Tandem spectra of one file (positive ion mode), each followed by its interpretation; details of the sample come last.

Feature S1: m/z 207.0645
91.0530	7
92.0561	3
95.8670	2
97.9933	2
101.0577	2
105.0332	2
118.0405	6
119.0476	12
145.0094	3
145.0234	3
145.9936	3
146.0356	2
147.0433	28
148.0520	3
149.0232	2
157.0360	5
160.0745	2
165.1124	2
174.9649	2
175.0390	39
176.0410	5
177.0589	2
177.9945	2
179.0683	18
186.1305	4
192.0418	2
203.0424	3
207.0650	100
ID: [M+H-H2O]+ of C11H12O5, probably Sinapic acid, COc1cc(C=CC(=O)O)cc(OC)c1O. Likely class: Cinnamic acids and derivatives. A better scan would help confirm this. Eluted at 161 s.
Possible structures for C11H12O5 [M+H-H2O]+ (probability): 0.80 Sinapic acid, COc1cc(C=CC(=O)O)cc(OC)c1O; 0.20 none of these

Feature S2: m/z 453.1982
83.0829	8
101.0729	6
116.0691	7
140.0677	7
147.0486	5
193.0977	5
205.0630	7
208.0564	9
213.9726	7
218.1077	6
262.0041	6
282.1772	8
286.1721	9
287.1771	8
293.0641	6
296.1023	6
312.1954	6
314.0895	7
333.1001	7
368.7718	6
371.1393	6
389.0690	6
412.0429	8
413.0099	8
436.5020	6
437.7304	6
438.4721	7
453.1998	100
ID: Best ion formula, uncertain: C23H30N2NaO6+. This ion alone may not settle the call. Eluted at 170 s.

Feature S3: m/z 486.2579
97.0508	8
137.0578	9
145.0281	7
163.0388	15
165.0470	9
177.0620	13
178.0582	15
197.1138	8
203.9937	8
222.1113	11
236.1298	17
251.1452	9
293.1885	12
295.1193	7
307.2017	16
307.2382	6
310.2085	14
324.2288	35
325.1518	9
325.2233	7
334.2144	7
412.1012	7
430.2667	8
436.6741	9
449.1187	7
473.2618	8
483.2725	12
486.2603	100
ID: Ion C26H36N3O6+, likely [M+H]+ of C26H35N3O6; structure open. A better scan would help confirm this. Eluted at 154 s.
Possible structures for C26H35N3O6 [M+H]+ (probability): 0.08 COc1cc(CCC(=O)NCCCNCCCCNC(=O)C=Cc2ccc(O)c(O)c2)ccc1O (in silico); 0.05 COc1cc(CCC(=O)NCCCCNCCCNC(=O)C=Cc2ccc(O)c(O)c2)ccc1O (in silico); 0.04 O=C(C=Cc1ccc(O)c(O)c1)NCCCCNCCCCNC(=O)CCc1ccc(O)c(O)c1 (in silico); 0.83 none of these

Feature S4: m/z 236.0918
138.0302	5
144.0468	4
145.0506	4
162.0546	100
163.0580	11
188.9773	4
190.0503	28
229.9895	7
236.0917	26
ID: Ion C12H14NO4+, likely [M+H]+ of C12H13NO4; structure open. A better scan would help confirm this. Eluted at 175 s.

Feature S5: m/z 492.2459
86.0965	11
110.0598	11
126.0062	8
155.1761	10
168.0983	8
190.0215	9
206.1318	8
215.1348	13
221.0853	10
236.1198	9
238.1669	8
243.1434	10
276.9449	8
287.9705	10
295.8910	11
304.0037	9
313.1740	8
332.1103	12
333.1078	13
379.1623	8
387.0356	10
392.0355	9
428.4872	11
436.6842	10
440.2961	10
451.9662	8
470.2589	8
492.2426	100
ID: Best ion formula, uncertain: C23H34N5O7+. A better scan would help confirm this. Eluted at 165 s.

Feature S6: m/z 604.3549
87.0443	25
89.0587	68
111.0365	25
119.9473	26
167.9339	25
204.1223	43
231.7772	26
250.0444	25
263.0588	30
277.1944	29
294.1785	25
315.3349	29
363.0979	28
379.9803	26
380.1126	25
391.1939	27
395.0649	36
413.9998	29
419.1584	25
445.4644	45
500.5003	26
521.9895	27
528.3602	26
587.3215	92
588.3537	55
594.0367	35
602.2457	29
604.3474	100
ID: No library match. No confident formula. Small ions: 89.0587 C4H9O2+, 87.0443 C4H7O2+. Possible markers: 89.0587 (polyethylene glycol unit). Eluted at 163 s.

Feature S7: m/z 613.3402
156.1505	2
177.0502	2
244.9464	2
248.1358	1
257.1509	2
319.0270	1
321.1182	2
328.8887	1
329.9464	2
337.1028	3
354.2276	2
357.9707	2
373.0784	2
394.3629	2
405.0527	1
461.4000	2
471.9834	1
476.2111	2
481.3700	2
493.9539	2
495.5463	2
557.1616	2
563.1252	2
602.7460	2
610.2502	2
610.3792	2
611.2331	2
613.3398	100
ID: The ion is C26H54NaO14+. This ion alone may not settle the call. Eluted at 169 s.

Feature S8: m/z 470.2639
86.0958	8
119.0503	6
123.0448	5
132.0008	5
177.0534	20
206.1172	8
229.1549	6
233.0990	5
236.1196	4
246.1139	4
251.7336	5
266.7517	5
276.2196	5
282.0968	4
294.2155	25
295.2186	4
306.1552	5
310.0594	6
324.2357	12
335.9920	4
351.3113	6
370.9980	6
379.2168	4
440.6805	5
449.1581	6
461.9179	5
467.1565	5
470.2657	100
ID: Best ion formula, uncertain: C26H36N3O5+. A better scan would help confirm this. Eluted at 155 s.

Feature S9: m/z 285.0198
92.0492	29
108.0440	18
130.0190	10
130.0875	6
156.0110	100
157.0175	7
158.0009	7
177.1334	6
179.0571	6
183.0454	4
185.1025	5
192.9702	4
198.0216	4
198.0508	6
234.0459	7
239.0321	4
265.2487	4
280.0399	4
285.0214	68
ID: [M+H]+ of C10H9ClN4O2S, probably Sulfachloropyridazine, Nc1ccc(S(=O)(=O)Nc2ccc(Cl)nn2)cc1. Likely class: Benzene and substituted derivatives. Eluted at 154 s.
Possible structures for C10H9ClN4O2S [M+H]+ (probability): 0.84 Sulfachloropyridazine, Nc1ccc(S(=O)(=O)Nc2ccc(Cl)nn2)cc1; 0.04 Sulfaclozine, Nc1ccc(S(=O)(=O)Nc2cncc(Cl)n2)cc1; 0.12 none of these

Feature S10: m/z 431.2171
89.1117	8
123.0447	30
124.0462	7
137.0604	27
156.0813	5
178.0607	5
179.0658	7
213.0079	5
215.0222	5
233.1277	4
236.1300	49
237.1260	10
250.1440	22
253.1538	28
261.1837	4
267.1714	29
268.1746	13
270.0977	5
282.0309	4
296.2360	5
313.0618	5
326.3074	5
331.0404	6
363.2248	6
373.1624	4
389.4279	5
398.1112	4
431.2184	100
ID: Peaks explained: 267.1714 C14H23N2O3+, 253.1538 C13H21N2O3+, 250.1440 C14H20NO3+, 236.1300 C13H18NO3+, 137.0604 C8H9O2+, 123.0447 C7H7O2+. Best ion formula, uncertain: C23H31N2O6+. Eluted at 170 s.

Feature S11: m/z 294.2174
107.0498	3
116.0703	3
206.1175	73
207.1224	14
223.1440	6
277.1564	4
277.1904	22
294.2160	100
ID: Ion C16H28N3O2+, likely [M+H]+ of C16H27N3O2; structure open. A better scan would help confirm this. Eluted at 160 s.

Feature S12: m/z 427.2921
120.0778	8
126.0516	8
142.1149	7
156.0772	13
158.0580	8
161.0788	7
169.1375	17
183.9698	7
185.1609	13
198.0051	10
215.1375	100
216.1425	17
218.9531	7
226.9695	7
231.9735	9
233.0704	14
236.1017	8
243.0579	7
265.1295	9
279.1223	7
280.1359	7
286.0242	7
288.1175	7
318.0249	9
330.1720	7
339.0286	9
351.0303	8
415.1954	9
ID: Ion C21H39N4O5+, likely [M+H]+ of C21H38N4O5; structure open. Likely class: Polypeptides. A better scan would help confirm this. Eluted at 156 s.
Possible structures for C21H38N4O5 [M+H]+ (probability): 0.18 CC(C)CC(NC(=O)C(N)C(C)C)C(=O)N1CCCC1C(=O)NC(C(=O)O)C(C)C; 0.07 CCC(C)C(NC(=O)C(N)C(C)C)C(=O)N1CCCC1C(=O)NC(C(=O)O)C(C)C (in silico); 0.75 none of these

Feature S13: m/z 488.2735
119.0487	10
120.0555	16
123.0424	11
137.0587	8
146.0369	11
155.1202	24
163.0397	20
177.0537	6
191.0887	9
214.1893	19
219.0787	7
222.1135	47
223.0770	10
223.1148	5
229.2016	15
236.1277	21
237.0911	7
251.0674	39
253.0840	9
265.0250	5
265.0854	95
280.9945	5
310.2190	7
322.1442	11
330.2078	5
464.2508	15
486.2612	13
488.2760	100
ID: Ion C26H38N3O6+, likely [M+H]+ of C26H37N3O6; structure open. Likely class: Phenols. A better scan would help confirm this. Eluted at 150 s.

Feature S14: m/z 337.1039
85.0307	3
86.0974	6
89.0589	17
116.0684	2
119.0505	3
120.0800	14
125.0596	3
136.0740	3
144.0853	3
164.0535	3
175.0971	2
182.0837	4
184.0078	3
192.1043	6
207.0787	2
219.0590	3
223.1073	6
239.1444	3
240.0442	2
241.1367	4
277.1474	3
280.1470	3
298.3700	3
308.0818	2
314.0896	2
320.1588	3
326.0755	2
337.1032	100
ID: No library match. No confident formula. Small ions: 89.0589 C4H9O2+, 86.0974 C5H12N+. Possible markers: 89.0589 (polyethylene glycol unit), 86.0974 (leucine or isoleucine immonium). Eluted at 172 s.

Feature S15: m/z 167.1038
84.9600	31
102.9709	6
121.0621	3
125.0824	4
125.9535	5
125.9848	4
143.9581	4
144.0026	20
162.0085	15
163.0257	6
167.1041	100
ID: Reads as inorganic or metal-containing ion. A better scan would help confirm this. Eluted at 150 s.

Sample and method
Source: Homo sapiens
MS platform: impact
Run details: time: day 24; method: C18 reverse phase, ESI positive, Maxis Impact HD; clinical group: healthy; extract: ethanol-water (9:1); material: feces
Data set: Malawi Legume Study
